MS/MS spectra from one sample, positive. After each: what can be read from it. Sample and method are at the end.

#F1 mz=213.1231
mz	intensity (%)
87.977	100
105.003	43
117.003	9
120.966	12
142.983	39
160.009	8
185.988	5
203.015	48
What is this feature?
Best ion formula, uncertain: C10H17N2O3+. Some main peaks are unassigned, so the spectrum may be mixed.

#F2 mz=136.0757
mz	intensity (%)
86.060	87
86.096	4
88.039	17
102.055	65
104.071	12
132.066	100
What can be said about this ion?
Best ion formula, uncertain: C8H10NO+. Some main peaks are unassigned, so the spectrum may be mixed.

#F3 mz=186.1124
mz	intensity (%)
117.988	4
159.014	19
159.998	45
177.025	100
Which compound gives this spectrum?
Best ion formula, uncertain: C9H16NO3+. Some main peaks are unassigned, so the spectrum may be mixed.

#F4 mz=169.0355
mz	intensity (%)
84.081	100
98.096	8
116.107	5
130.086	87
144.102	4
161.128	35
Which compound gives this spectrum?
Formula: undetermined. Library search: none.

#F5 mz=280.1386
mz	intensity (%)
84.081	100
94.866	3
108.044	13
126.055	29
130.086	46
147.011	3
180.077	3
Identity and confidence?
Ranked ion formulas (unconfirmed): C11H22NO7+ (score 0.84, explains 83%). Assuming C11H22NO7+: peaks explained: 130.086 C6H12NO2+, 126.055 C6H8NO2+, 108.044 C6H6NO+, 84.081 C5H10N+. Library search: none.

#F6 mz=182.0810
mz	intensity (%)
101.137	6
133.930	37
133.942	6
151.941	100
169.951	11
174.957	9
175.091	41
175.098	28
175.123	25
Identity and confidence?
Best ion formula, uncertain: C9H12NO3+. Some main peaks are unassigned, so the spectrum may be mixed.

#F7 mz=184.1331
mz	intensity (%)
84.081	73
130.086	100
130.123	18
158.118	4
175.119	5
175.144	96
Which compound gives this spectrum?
Likely formula C10H17NO2 ([M+H]+, ion C10H18NO2+). Confidence 0.87.
Fragment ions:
  84.081 C5H10N+
  130.086 C6H12NO2+
  130.123 C7H16NO+
  158.118 C8H16NO2+

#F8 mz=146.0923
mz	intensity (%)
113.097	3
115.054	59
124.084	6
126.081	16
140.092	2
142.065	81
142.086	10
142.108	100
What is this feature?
Best ion formula, uncertain: C5H12N3O2+. Some main peaks are unassigned, so the spectrum may be mixed.

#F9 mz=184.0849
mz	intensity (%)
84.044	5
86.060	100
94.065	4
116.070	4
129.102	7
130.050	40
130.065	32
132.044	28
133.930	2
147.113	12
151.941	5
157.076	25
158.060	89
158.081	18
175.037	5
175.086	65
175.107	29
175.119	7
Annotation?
Fragments with one fitting formula: 157.076 C10H9N2+, 130.065 C9H8N+, 130.050 C5H8NO3+. Often a marker: 130.065 (indole methylene); isomers are possible. Formula: undetermined. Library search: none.

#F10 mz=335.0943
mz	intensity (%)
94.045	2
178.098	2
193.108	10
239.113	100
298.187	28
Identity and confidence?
Ranked ion formulas (unconfirmed): C11H20NaO10+ (score 0.12, explains 55%). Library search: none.

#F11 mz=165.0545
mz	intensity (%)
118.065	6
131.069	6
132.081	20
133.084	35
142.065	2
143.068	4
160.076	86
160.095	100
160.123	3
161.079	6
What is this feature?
Best ion formula, uncertain: C9H9O3+. This ion alone may not settle the call. Some main peaks are unassigned, so the spectrum may be mixed.

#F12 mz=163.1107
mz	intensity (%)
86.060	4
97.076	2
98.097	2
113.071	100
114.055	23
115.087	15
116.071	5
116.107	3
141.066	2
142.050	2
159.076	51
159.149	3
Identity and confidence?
Formula: undetermined. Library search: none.

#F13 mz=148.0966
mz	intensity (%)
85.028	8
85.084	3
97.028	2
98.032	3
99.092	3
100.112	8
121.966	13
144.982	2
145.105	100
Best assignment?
Best ion formula, uncertain: C6H14NO3+. Some main peaks are unassigned, so the spectrum may be mixed.

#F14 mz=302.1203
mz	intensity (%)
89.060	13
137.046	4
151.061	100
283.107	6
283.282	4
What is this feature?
Fragments with one fitting formula: 89.060 C4H9O2+. Ranked ion formulas (unconfirmed): C11H21NNaO7+ (score 0.11, explains 68%). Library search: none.

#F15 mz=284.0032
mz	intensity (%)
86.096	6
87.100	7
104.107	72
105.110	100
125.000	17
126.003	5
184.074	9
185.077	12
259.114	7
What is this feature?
Formula: undetermined. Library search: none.

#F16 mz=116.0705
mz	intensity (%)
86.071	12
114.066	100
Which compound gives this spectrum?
The ion is C5H10NO2+. Some main peaks are unassigned, so the spectrum may be mixed.

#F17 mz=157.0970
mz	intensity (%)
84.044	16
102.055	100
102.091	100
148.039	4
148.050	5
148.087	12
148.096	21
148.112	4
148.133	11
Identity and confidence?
Likely formula C7H12N2O2 ([M+H]+, ion C7H13N2O2+). Confidence 0.89.
Fragment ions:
  84.044 C4H6NO+
  102.055 C4H8NO2+
  102.091 C5H12NO+

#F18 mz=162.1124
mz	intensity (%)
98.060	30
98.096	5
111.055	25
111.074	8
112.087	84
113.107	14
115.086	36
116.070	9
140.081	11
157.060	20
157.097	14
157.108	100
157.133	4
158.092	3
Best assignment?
Best ion formula, uncertain: C7H16NO3+. Some main peaks are unassigned, so the spectrum may be mixed.

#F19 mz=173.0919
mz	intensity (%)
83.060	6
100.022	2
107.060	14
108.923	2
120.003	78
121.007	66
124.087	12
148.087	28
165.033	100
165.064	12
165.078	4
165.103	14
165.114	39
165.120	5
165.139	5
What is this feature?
Fragments with one fitting formula: 124.087 C6H10N3+, 107.060 C6H7N2+, 83.060 C4H7N2+. Formula: undetermined. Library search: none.

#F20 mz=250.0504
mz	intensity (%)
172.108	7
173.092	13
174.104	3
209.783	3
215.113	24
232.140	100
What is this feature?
Formula: undetermined. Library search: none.

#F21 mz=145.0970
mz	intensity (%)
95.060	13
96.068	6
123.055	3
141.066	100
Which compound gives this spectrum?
Best ion formula, uncertain: C6H13N2O2+. Some main peaks are unassigned, so the spectrum may be mixed.

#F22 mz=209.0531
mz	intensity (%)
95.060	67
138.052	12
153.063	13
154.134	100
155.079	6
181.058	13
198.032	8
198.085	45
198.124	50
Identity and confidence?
Losses from the precursor: CO to 181.058. Fragments with one fitting formula: 95.060 C5H7N2+. Formula: undetermined. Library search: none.

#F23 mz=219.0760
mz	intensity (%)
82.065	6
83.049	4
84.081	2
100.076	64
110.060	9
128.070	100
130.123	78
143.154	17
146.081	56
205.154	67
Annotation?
Fragments with one fitting formula: 82.065 C5H8N+. Formula: undetermined. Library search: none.

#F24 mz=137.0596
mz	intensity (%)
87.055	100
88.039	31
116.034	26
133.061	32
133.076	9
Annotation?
Best ion formula, uncertain: C8H9O2+. Some main peaks are unassigned, so the spectrum may be mixed.

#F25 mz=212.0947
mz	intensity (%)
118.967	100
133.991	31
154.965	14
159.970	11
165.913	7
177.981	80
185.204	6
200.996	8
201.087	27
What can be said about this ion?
Best ion formula, uncertain: C10H15ClN3+. Some main peaks are unassigned, so the spectrum may be mixed.
